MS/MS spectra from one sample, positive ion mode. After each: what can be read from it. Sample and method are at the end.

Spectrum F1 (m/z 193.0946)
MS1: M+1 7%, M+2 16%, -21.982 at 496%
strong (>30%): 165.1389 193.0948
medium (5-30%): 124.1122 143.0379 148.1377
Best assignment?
Ion formula C8H14N2NaO2+; adduct and structure open. Another ion of the same compound would help confirm this. Retention 1314 s. Collision energy 35.

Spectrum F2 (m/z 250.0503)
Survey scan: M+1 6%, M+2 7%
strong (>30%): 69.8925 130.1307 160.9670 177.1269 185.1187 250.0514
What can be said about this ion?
Ion formula C7H17KNO4S+; adduct and structure open. Another ion of the same compound would help confirm this. Retention 1320 s. Collision energy 35.

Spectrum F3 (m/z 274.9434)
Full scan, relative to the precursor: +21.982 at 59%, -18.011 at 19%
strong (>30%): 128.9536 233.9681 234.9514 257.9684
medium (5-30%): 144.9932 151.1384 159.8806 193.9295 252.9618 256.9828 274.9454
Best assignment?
Likely inorganic or metal-containing ion. Confidence 0.80. Retention 1321 s. Collision energy 35.

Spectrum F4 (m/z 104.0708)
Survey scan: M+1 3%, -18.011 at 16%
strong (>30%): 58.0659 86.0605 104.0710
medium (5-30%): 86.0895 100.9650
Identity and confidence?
Ion C4H10NO2+, likely [M+H]+ of C4H9NO2; structure open. Confidence 0.82. Retention 1324 s. Collision energy 35.
Annotated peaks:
  58.0659 C3H8N+
  86.0605 C4H8NO+
  104.0710 C4H10NO2+ precursor

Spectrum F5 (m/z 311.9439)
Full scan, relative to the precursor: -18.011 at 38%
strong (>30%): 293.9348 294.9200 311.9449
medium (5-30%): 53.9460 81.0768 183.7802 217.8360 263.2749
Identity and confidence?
Likely inorganic or metal-containing ion. Confidence 0.65. Retention 1327 s. Collision energy 35.

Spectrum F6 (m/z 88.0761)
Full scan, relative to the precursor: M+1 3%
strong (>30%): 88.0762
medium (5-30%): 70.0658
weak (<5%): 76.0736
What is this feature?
Ion C4H10NO+, likely [M+H]+ of C4H9NO; structure open. A better scan would help confirm this. Confidence 0.90. Retention 1330 s. Collision energy 35.
Annotated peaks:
  70.0658 C4H8N+
  88.0762 C4H10NO+ precursor
Chance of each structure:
  2-(1-Aziridinyl)ethanol, OCCN1CC1 as [M+H]+ 0.16
  Morpholine, C1COCCN1 as [M+H]+ 0.06
  Diethanolamine, OCCNCCO as [M+H-H2O]+ 0.05
  pyrrolidin-3-ol, OC1CCNC1 as [M+H]+ 0.03
  not listed 0.70

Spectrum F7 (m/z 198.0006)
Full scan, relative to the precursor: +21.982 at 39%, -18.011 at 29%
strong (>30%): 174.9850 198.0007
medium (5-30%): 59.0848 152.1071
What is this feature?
Likely inorganic or metal-containing ion. A better scan would help confirm this. Confidence 0.78. Retention 1331 s. Collision energy 35.

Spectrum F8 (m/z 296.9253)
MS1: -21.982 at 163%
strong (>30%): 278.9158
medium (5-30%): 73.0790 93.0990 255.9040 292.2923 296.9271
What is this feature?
Likely inorganic or metal-containing ion. Confidence 0.65. Retention 1334 s. Collision energy 35.

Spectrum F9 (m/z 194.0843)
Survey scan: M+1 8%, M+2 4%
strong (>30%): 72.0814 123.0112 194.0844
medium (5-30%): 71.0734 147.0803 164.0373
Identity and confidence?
Tentative composition C7H16NO3S+. Confidence 0.77. Retention 1337 s. Collision energy 35.
Annotated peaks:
  72.0814 C4H10N+
  123.0112 C3H7O3S+
  164.0373 C5H10NO3S+
  194.0844 C7H16NO3S+ precursor

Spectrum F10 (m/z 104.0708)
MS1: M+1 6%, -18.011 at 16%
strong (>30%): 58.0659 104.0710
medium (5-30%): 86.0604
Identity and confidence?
Tentatively 3-aminoisobutanoic acid, CC(CN)C(=O)O or a related isomer (C4H9NO2, [M+H]+). Confidence 0.58. Retention 1347 s. Collision energy 35.
Annotated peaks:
  58.0659 C3H8N+
  86.0604 C4H8NO+
  104.0710 C4H10NO2+ precursor
Chance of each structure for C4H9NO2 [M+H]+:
  3-aminoisobutanoic acid, CC(CN)C(=O)O 0.50
  not listed 0.50

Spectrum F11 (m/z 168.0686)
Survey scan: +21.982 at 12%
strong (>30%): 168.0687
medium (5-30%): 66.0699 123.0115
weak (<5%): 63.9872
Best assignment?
Tentative composition C5H14NO3S+. Possibly formed in the source. Retention 1347 s. Collision energy 35.

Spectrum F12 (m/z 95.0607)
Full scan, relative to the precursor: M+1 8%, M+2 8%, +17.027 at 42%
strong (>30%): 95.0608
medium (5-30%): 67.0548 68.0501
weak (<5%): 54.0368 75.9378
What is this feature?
Ion C5H7N2+, likely [M+H]+ of C5H6N2; structure open. Retention 1353 s. Collision energy 35.

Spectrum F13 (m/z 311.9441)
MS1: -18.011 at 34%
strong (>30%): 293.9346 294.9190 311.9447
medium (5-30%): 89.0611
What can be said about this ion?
Likely inorganic or metal-containing ion. Confidence 0.80. Retention 1354 s. Collision energy 35.

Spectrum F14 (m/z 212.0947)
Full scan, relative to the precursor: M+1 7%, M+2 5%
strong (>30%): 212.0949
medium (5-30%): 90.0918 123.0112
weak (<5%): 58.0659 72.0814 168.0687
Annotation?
Ion formula C7H18NO4S+; adduct and structure open. Likely class: Organic sulfonic acids and derivatives. Confidence 1.00. Retention 1357 s. Collision energy 35.
Annotated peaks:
  58.0659 C3H8N+
  72.0814 C4H10N+
  90.0918 C4H12NO+
  123.0112 C3H7O3S+
  168.0687 C5H14NO3S+
  212.0949 C7H18NO4S+ precursor
Chance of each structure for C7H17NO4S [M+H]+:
  C[N+](C)(CCO)CCCS(=O)(=O)[O-] 0.30
  not listed 0.70

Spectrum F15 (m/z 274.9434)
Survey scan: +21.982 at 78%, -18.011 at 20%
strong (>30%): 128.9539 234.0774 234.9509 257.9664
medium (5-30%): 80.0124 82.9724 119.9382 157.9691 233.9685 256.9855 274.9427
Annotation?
Likely inorganic or metal-containing ion. Confidence 0.80. Retention 1357 s. Collision energy 35.

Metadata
Organism or sample type: Mus musculus
Mass spectrometer: Thermo Q Exactive Orbitrap
Preparation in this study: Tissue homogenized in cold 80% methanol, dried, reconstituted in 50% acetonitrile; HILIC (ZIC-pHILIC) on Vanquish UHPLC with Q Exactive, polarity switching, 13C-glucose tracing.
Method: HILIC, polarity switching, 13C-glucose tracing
Genotype: wild type
Material: placenta
Sample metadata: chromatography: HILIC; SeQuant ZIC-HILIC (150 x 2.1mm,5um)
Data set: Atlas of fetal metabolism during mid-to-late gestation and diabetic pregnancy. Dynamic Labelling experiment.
